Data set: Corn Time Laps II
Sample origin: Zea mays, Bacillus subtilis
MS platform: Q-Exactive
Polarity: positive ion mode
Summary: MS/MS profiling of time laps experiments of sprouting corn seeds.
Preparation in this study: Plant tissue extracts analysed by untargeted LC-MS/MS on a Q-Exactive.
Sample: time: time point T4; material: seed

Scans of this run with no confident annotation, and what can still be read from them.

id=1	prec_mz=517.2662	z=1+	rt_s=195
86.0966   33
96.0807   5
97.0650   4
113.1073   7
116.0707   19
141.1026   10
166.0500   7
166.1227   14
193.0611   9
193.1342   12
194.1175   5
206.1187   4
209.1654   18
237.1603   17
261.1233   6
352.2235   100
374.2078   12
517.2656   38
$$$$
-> Low-mass fragments fit 141.1026 C7H13N2O+, 116.0707 C5H10NO2+, 113.1073 C6H13N2+, 96.0807 C6H10N+, 86.0966 C5H12N+. Commonly read as 86.0966 (leucine or isoleucine immonium), though other structures fit. Tentative formulas, best first: C26H37N4O7+, score 0.09.

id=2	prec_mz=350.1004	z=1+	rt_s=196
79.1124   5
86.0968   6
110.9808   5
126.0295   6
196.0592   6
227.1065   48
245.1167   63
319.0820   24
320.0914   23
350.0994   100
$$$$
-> Tentative composition C18H17NNaO5+.
Peak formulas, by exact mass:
350.0994 = C18H17NNaO5+ precursor
319.0820 = C17H14NNaO4+•
245.1167 = C15H17O3+ loss of C3NNaO2
227.1065 = C15H15O2+ loss of C3H2NNaO3
196.0592 = C7H11NNaO4+ loss of C11H6O

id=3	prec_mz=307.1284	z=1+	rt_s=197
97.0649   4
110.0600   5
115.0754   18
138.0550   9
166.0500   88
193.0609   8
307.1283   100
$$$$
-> Tentative composition C15H19N2O5+. Another ion of the same compound would help confirm this.
Peak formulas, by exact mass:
307.1283 = C15H19N2O5+ precursor
193.0609 = C9H9N2O3+ loss of C6H10O2
166.0500 = C8H8NO3+ loss of C7H11NO2
138.0550 = C7H8NO2+ loss of C8H11NO3
115.0754 = C6H11O2+ loss of C9H8N2O3
110.0600 = C6H8NO+ loss of C9H11NO4
97.0649 = C6H9O+

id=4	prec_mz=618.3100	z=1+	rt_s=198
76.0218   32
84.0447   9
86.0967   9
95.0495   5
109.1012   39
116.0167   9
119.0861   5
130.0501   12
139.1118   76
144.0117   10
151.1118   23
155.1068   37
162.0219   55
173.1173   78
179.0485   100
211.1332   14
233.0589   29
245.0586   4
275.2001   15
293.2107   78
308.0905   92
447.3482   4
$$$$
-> Likely formula C28H47N3O10S ([M+H]+, ion C28H48N3O10S+). Class: Carboxylic acids and derivatives.
Peak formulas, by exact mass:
293.2107 = C18H29O3+
275.2001 = C18H27O2+
211.1332 = C12H19O3+
173.1173 = C9H17O3+
162.0219 = C5H8NO3S+
155.1068 = C9H15O2+
151.1118 = C10H15O+
144.0117 = C5H6NO2S+
139.1118 = C9H15O+
130.0501 = C5H8NO3+
119.0861 = C9H11+
116.0167 = C4H6NOS+
109.1012 = C8H13+
95.0495 = C6H7O+
86.0967 = C5H12N+
84.0447 = C4H6NO+
76.0218 = C2H6NS+

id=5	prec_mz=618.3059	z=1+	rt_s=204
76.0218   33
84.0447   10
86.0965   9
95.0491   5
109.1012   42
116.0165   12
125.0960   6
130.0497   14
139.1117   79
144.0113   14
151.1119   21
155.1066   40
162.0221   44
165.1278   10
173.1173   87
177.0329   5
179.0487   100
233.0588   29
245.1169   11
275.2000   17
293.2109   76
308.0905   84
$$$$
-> Likely formula C28H47N3O10S ([M+H]+, ion C28H48N3O10S+). Class: Carboxylic acids and derivatives.
Peak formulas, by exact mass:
293.2109 = C18H29O3+
275.2000 = C18H27O2+
245.1169 = C15H17O3+
173.1173 = C9H17O3+
165.1278 = C11H17O+
162.0221 = C5H8NO3S+
155.1066 = C9H15O2+
151.1119 = C10H15O+
144.0113 = C5H6NO2S+
139.1117 = C9H15O+
130.0497 = C5H8NO3+
125.0960 = C8H13O+
116.0165 = C4H6NOS+
109.1012 = C8H13+
95.0491 = C6H7O+
86.0965 = C5H12N+
84.0447 = C4H6NO+
76.0218 = C2H6NS+

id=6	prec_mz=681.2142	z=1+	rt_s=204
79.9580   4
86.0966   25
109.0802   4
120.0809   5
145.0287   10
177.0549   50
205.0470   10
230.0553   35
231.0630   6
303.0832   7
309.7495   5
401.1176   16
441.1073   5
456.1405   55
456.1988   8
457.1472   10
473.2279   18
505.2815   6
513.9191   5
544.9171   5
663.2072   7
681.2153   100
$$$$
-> Low-mass fragments fit 120.0809 C8H10N+, 86.0966 C5H12N+. Commonly read as 86.0966 (leucine or isoleucine immonium), though other structures fit. Tentative formulas, best first: C31H41N2O11S2+, score 0.14.

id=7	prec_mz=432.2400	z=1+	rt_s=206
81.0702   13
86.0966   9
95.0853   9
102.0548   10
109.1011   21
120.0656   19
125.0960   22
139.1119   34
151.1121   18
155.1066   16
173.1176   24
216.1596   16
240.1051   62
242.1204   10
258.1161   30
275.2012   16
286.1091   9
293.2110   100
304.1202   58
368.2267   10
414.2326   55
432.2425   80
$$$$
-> Likely formula C21H37NO6S ([M+H]+, ion C21H38NO6S+).
Peak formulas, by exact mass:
432.2425 = C21H38NO6S+ precursor
414.2326 = C21H36NO5S+ loss of H2O
368.2267 = C20H34NO3S+ loss of CH2O2 + H2O
304.1202 = C13H22NO5S+ loss of C8H16O
293.2110 = C18H29O3+ loss of C3H9NO3S
275.2012 = C18H27O2+ loss of C3H11NO4S
258.1161 = C12H20NO3S+ loss of C9H18O3
242.1204 = C12H20NO2S+ loss of C9H18O4
240.1051 = C12H18NO2S+ loss of C9H20O4
216.1596 = C11H22NO3+
173.1176 = C9H17O3+
155.1066 = C9H15O2+
151.1121 = C10H15O+
139.1119 = C9H15O+
125.0960 = C8H13O+
120.0656 = C4H10NO3+
109.1011 = C8H13+
102.0548 = C4H8NO2+
95.0853 = C7H11+
86.0966 = C5H12N+
81.0702 = C6H9+

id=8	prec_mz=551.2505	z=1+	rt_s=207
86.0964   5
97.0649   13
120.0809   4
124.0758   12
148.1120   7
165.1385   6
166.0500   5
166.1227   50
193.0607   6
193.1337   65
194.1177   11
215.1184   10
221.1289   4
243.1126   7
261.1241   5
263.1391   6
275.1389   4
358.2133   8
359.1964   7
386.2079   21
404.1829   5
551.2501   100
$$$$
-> Tentative composition C29H35N4O7+.
Peak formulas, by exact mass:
551.2501 = C29H35N4O7+ precursor
404.1829 = C20H26N3O6+ loss of C9H9NO
386.2079 = C21H28N3O4+ loss of C8H7NO3
359.1964 = C20H27N2O4+ loss of C9H8N2O3
358.2133 = C20H28N3O3+ loss of C9H7NO4
275.1389 = C15H19N2O3+
263.1391 = C14H19N2O3+
261.1241 = C14H17N2O3+
243.1126 = C14H15N2O2+
221.1289 = C12H17N2O2+
215.1184 = C13H15N2O+
194.1177 = C11H16NO2+
193.1337 = C11H17N2O+
193.0607 = C9H9N2O3+
166.1227 = C10H16NO+
166.0500 = C8H8NO3+
165.1385 = C10H17N2+
148.1120 = C10H14N+
124.0758 = C7H10NO+
120.0809 = C8H10N+
97.0649 = C6H9O+
86.0964 = C5H12N+

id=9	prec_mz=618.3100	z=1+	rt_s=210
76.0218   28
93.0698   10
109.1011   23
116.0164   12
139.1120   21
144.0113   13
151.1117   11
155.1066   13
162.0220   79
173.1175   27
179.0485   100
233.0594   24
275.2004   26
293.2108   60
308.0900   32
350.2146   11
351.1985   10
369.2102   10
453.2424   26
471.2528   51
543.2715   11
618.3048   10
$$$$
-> Tentative formulas, best first: C33H48NO8S+, score 0.53. Assuming C33H48NO8S+: peaks explained: 471.2528 C31H35O4+, 453.2424 C31H33O3+, 369.2102 C20H33O4S+, 351.1985 C20H31O3S+, 350.2146 C20H32NO2S+, 293.2108 C18H29O3+, 275.2004 C18H27O2+, 233.0594 C16H9O2+, 179.0485 C13H7O+, 173.1175 C9H17O3+, 162.0220 C5H8NO3S+, 155.1066 C9H15O2+, 151.1117 C10H15O+, 144.0113 C5H6NO2S+, 139.1120 C9H15O+, 116.0164 C4H6NOS+, 109.1011 C8H13+, 93.0698 C7H9+, 76.0218 C2H6NS+.

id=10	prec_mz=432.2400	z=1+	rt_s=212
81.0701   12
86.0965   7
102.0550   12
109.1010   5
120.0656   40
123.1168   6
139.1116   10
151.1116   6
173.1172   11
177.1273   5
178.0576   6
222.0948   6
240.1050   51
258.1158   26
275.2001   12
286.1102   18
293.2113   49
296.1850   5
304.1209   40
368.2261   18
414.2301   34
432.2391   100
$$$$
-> Likely formula C21H37NO6S ([M+H]+, ion C21H38NO6S+).
Peak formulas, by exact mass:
432.2391 = C21H38NO6S+ precursor
414.2301 = C21H36NO5S+ loss of H2O
368.2261 = C20H34NO3S+ loss of CH2O2 + H2O
304.1209 = C13H22NO5S+ loss of C8H16O
296.1850 = C16H26NO4+ loss of C5H12O2S
293.2113 = C18H29O3+ loss of C3H9NO3S
286.1102 = C13H20NO4S+ loss of C8H18O2
275.2001 = C18H27O2+ loss of C3H11NO4S
258.1158 = C12H20NO3S+ loss of C9H18O3
240.1050 = C12H18NO2S+ loss of C9H20O4
222.0948 = C12H16NOS+
177.1273 = C12H17O+
173.1172 = C9H17O3+
151.1116 = C10H15O+
139.1116 = C9H15O+
123.1168 = C9H15+
120.0656 = C4H10NO3+
109.1010 = C8H13+
102.0550 = C4H8NO2+
86.0965 = C5H12N+
81.0701 = C6H9+

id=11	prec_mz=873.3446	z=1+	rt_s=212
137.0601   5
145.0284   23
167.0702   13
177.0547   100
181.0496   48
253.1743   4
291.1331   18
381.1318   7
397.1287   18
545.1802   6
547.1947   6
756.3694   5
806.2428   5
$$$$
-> Tentative composition C46H53N2O15+.
Peak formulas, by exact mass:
545.1802 = C31H29O9+
381.1318 = C22H21O6+
291.1331 = C15H19N2O4+
181.0496 = C9H9O4+
177.0547 = C10H9O3+
167.0702 = C9H11O3+
145.0284 = C9H5O2+
137.0601 = C8H9O2+

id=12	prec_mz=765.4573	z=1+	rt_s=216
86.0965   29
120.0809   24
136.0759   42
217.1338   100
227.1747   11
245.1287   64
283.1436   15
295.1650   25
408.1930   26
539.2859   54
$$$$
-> Tentative composition C41H61N6O8+.
Peak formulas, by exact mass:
539.2859 = C29H39N4O6+
408.1930 = C23H26N3O4+
295.1650 = C15H23N2O4+
283.1436 = C17H19N2O2+
245.1287 = C14H17N2O2+
227.1747 = C12H23N2O2+
217.1338 = C13H17N2O+
136.0759 = C8H10NO+
120.0809 = C8H10N+
86.0965 = C5H12N+

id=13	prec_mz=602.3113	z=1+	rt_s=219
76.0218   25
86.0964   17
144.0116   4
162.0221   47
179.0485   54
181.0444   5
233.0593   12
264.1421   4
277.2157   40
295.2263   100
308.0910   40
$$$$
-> Tentative composition C28H48N3O9S+. Class: Carboxylic acids and derivatives.
Peak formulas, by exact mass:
295.2263 = C18H31O3+
277.2157 = C18H29O2+
264.1421 = C15H22NOS+
162.0221 = C5H8NO3S+
144.0116 = C5H6NO2S+
86.0964 = C5H12N+
76.0218 = C2H6NS+

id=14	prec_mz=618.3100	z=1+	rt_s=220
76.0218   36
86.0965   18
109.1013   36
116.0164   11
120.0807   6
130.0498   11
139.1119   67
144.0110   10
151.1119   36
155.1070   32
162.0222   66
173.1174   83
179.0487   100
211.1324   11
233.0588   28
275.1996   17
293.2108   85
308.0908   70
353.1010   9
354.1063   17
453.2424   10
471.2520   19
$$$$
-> Likely formula C28H47N3O10S ([M+H]+, ion C28H48N3O10S+). Class: Carboxylic acids and derivatives.
Peak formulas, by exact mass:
471.2520 = C23H39N2O6S+ loss of C5H9NO4
354.1063 = C15H18N2O8+•
353.1010 = C12H21N2O8S+
293.2108 = C18H29O3+
211.1324 = C12H19O3+
173.1174 = C9H17O3+
162.0222 = C5H8NO3S+
155.1070 = C9H15O2+
151.1119 = C10H15O+
144.0110 = C5H6NO2S+
139.1119 = C9H15O+
130.0498 = C5H8NO3+
120.0807 = C8H10N+
116.0164 = C4H6NOS+
109.1013 = C8H13+
86.0965 = C5H12N+
76.0218 = C2H6NS+

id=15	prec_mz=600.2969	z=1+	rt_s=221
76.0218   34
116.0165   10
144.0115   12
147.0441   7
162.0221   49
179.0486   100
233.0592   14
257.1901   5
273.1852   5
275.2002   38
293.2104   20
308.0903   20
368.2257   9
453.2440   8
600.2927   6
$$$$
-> Tentative composition C28H46N3O9S+.
Peak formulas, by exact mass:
600.2927 = C28H46N3O9S+ precursor
453.2440 = C23H37N2O5S+ loss of C5H9NO4
368.2257 = C20H34NO3S+
293.2104 = C18H29O3+
275.2002 = C18H27O2+
273.1852 = C18H25O2+
257.1901 = C18H25O+
162.0221 = C5H8NO3S+
147.0441 = C9H7O2+
144.0115 = C5H6NO2S+
116.0165 = C4H6NOS+
76.0218 = C2H6NS+

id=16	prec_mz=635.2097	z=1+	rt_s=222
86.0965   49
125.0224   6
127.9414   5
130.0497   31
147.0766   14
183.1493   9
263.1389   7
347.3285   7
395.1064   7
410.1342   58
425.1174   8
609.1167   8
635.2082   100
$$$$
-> Low-mass fragments fit 147.0766 C5H11N2O3+, 130.0497 C5H8NO3+, 86.0965 C5H12N+. Commonly read as 86.0965 (leucine or isoleucine immonium), though other structures fit.

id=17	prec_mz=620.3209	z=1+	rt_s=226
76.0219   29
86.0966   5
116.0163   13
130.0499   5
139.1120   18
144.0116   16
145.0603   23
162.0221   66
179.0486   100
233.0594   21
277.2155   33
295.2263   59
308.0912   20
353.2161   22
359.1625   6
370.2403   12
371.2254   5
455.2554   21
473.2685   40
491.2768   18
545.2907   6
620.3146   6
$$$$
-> Likely formula C28H49N3O10S ([M+H]+, ion C28H50N3O10S+). Class: Carboxylic acids and derivatives.
Peak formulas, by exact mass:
620.3146 = C28H50N3O10S+ precursor
545.2907 = C26H45N2O8S+ loss of C2H5NO2
473.2685 = C23H41N2O6S+ loss of C5H9NO4
371.2254 = C20H35O4S+
370.2403 = C20H36NO3S+
359.1625 = C16H27N2O5S+
295.2263 = C18H31O3+
277.2155 = C18H29O2+
162.0221 = C5H8NO3S+
145.0603 = C5H9N2O3+
144.0116 = C5H6NO2S+
139.1120 = C9H15O+
130.0499 = C5H8NO3+
116.0163 = C4H6NOS+
86.0966 = C5H12N+
76.0219 = C2H6NS+
Chance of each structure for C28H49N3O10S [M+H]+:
0.11 CCCCCC(O)C(CC(=O)CCCCCCCCC(=O)O)SCC(NC(=O)CCC(N)C(=O)O)C(=O)NCC(=O)O (in silico)
0.03 CCCCCCC(=O)CC(SCC(NC(=O)CCC(N)C(=O)O)C(=O)NCC(=O)O)C(O)CCCCCCCC(=O)O (in silico)
0.86 none of these

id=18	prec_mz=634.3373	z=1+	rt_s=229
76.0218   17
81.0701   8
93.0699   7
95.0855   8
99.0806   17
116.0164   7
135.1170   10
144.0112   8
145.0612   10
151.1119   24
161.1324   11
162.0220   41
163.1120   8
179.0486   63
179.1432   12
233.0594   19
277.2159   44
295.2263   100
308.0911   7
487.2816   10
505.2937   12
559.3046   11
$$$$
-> Tentative composition C29H52N3O10S+.
Peak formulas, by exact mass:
559.3046 = C27H47N2O8S+ loss of C2H5NO2
505.2937 = C24H45N2O7S+ loss of C5H7NO3
295.2263 = C18H31O3+
277.2159 = C18H29O2+
179.1432 = C12H19O+
163.1120 = C11H15O+
162.0220 = C5H8NO3S+
161.1324 = C12H17+
151.1119 = C10H15O+
145.0612 = C5H9N2O3+
144.0112 = C5H6NO2S+
135.1170 = C10H15+
116.0164 = C4H6NOS+
99.0806 = C6H11O+
95.0855 = C7H11+
93.0699 = C7H9+
81.0701 = C6H9+
76.0218 = C2H6NS+
Chance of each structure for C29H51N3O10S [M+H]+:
0.08 CCCCCC(O)C(CC(=O)CCCCCCCCC(=O)OC)SCC(NC(=O)CCC(N)C(=O)O)C(=O)NCC(=O)O (in silico)
0.04 CCCCCCC(=O)CC(SCC(NC(=O)CCC(N)C(=O)O)C(=O)NCC(=O)O)C(O)CCCCCCCC(=O)OC (in silico)
0.88 none of these

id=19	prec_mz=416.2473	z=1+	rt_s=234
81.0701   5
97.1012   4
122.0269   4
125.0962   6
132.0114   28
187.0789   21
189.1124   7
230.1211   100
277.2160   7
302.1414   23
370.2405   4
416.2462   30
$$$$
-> Tentative composition C21H38NO5S+. This scan alone may not settle the call.
Peak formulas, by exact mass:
416.2462 = C21H38NO5S+ precursor
370.2405 = C20H36NO3S+ loss of CH2O2
302.1414 = C14H24NO4S+ loss of C7H14O
277.2160 = C18H29O2+ loss of C3H9NO3S
230.1211 = C11H20NO2S+ loss of C10H18O3
189.1124 = C9H17O4+
187.0789 = C9H15O2S+
132.0114 = C4H6NO2S+
125.0962 = C8H13O+
122.0269 = C3H8NO2S+
97.1012 = C7H13+
81.0701 = C6H9+
Chance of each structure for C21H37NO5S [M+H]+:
0.10 CCCCCC=CC(CC(=O)CCCCCCCC(=O)O)SCC(N)C(=O)O (in silico)
0.90 none of these

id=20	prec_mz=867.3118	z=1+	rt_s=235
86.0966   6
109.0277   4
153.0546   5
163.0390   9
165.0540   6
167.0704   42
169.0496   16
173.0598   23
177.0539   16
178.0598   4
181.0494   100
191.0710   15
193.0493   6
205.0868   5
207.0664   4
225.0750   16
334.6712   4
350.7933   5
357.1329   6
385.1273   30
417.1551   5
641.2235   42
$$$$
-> Likely formula C44H50O18 ([M+H]+, ion C44H51O18+).
Peak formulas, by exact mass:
641.2235 = C33H37O13+
417.1551 = C22H25O8+
385.1273 = C21H21O7+
357.1329 = C20H21O6+
225.0750 = C11H13O5+
207.0664 = C11H11O4+
205.0868 = C12H13O3+
193.0493 = C10H9O4+
191.0710 = C11H11O3+
181.0494 = C9H9O4+
177.0539 = C10H9O3+
173.0598 = C11H9O2+
169.0496 = C8H9O4+
167.0704 = C9H11O3+
165.0540 = C9H9O3+
163.0390 = C9H7O3+
153.0546 = C8H9O3+
109.0277 = C6H5O2+
Chance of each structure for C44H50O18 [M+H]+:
0.13 COc1cc(C(=O)C(CO)Oc2c(OC)cc(C3OCC4C(c5cc(OC)c(OC(CO)C(=O)c6cc(OC)c(O)c(OC)c6)c(OC)c5)OCC34)cc2OC)cc(OC)c1O (in silico)
0.87 none of these

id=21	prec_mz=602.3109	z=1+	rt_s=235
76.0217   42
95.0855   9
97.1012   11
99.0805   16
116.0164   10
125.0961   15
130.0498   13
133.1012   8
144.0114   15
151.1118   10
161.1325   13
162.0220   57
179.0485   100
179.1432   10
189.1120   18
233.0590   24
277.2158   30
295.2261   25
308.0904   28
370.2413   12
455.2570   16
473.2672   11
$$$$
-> Likely formula C28H47N3O9S ([M+H]+, ion C28H48N3O9S+). Class: Carboxylic acids and derivatives.
Peak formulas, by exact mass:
473.2672 = C23H41N2O6S+ loss of C5H7NO3
455.2570 = C23H39N2O5S+ loss of C5H9NO4
370.2413 = C20H36NO3S+
295.2261 = C18H31O3+
277.2158 = C18H29O2+
189.1120 = C9H17O4+
179.1432 = C12H19O+
162.0220 = C5H8NO3S+
161.1325 = C12H17+
151.1118 = C10H15O+
144.0114 = C5H6NO2S+
133.1012 = C10H13+
130.0498 = C5H8NO3+
125.0961 = C8H13O+
116.0164 = C4H6NOS+
99.0805 = C6H11O+
97.1012 = C7H13+
95.0855 = C7H11+
76.0217 = C2H6NS+
Chance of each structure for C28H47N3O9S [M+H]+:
0.06 CCCCCC(=O)CC(C=CCCCCCCCC(=O)O)SCC(NC(=O)CCC(N)C(=O)O)C(=O)NCC(=O)O (in silico)
0.06 CCCCCC=CC(CC(=O)CCCCCCCC(=O)O)SCC(NC(=O)CCC(N)C(=O)O)C(=O)NCC(=O)O (in silico)
0.88 none of these

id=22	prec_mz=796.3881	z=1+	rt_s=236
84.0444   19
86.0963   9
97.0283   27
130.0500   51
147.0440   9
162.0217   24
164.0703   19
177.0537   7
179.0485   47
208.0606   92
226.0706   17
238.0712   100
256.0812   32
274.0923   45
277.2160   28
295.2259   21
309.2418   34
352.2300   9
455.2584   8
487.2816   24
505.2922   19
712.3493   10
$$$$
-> Low-mass fragments fit 130.0500 C5H8NO3+, 86.0963 C5H12N+, 84.0444 C4H6NO+. Commonly read as 84.0444 (glutamate or glutamine fragment), though other structures fit.
